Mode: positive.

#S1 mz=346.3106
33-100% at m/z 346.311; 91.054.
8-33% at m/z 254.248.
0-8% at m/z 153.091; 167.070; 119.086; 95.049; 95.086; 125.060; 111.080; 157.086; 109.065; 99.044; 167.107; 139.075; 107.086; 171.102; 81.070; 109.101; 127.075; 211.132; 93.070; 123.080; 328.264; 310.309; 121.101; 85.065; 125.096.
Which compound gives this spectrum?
Tentatively CC(=O)CCCCCCCCCCCC[N+](C)(C)Cc1ccccc1 or a related isomer (C23H40NO, [M]+). RT 8.9 min.
Peak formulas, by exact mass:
  91.054 C7H7+
  95.049 C6H7O+
  95.086 C7H11+
  119.086 C9H11+
  254.248 C16H32NO+ (C7H8 lost)
  346.311 C23H40NO+ precursor
Structure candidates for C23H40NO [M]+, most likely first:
  CC(=O)CCCCCCCCCCCC[N+](C)(C)Cc1ccccc1, p=0.68
  other, p=0.32

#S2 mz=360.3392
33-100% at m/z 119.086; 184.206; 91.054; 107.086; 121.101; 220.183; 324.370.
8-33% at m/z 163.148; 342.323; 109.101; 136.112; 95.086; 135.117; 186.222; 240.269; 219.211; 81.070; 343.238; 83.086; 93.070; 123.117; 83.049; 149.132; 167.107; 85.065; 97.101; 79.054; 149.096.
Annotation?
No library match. No formula scored well. Fragments with one fitting formula: 163.148 C12H19+, 149.132 C11H17+, 149.096 C10H13O+, 136.112 C9H14N+, 135.117 C10H15+, 123.117 C9H15+, 121.101 C9H13+, 119.086 C9H11+, 109.101 C8H13+, 107.086 C8H11+, 97.101 C7H13+, 95.086 C7H11+, 93.070 C7H9+, 91.054 C7H7+, 85.065 C5H9O+, 83.086 C6H11+, 83.049 C5H7O+, 81.070 C6H9+, 79.054 C6H7+. Commonly read as 91.054 (benzyl or tropylium), though other structures fit. RT 10.3 min.

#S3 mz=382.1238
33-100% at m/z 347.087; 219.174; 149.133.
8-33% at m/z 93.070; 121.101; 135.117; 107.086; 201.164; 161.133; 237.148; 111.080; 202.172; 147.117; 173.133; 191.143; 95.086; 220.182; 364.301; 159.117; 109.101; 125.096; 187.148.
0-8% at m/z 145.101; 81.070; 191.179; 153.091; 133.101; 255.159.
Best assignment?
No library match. Formula candidates: C12H26NNaO9P+ (score 0.14, explains 93%). Neutral losses: H2O + NH3 to 347.087. Fragments with one fitting formula: 173.133 C13H17+, 161.133 C12H17+, 159.117 C12H15+, 153.091 C9H13O2+, 149.133 C11H17+, 147.117 C11H15+, 145.101 C11H13+, 135.117 C10H15+, 133.101 C10H13+, 125.096 C8H13O+, 121.101 C9H13+, 111.080 C7H11O+, 109.101 C8H13+, 107.086 C8H11+, 95.086 C7H11+, 93.070 C7H9+, 81.070 C6H9+. RT 10.5 min.

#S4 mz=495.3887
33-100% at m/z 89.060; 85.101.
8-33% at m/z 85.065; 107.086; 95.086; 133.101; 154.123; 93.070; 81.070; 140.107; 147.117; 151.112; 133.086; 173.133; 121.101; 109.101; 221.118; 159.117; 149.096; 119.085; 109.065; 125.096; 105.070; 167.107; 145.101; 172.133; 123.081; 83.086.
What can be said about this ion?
Tentative composition C26H55O8+. The call may need more than this one scan. RT 10.8 min.
Peak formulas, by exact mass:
  81.070 C6H9+
  83.086 C6H11+
  85.065 C5H9O+
  85.101 C6H13+
  89.060 C4H9O2+
  93.070 C7H9+
  95.086 C7H11+
  105.070 C8H9+
  107.086 C8H11+
  109.065 C7H9O+
  109.101 C8H13+
  119.085 C9H11+
  121.101 C9H13+
  125.096 C8H13O+
  133.086 C6H13O3+
  133.101 C10H13+
  145.101 C11H13+
  147.117 C11H15+
  149.096 C10H13O+
  151.112 C10H15O+
  159.117 C12H15+
  167.107 C10H15O2+
  173.133 C13H17+
  221.118 C13H17O3+
Structure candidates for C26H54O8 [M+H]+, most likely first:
  Dodecylheptaglycol, CCCCCCCCCCCCOCCOCCOCCOCCOCCOCCOCCO, p=0.19
  other, p=0.81

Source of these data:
Source given for the study: environmental samples
MS platform: Q Exactive
Study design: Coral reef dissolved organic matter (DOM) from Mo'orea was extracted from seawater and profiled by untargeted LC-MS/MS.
Material: seawater DOM (PPL extract)
Setting: coral reef, Mo'orea
Method: Q Exactive LC-MS/MS, PPL extract
Study: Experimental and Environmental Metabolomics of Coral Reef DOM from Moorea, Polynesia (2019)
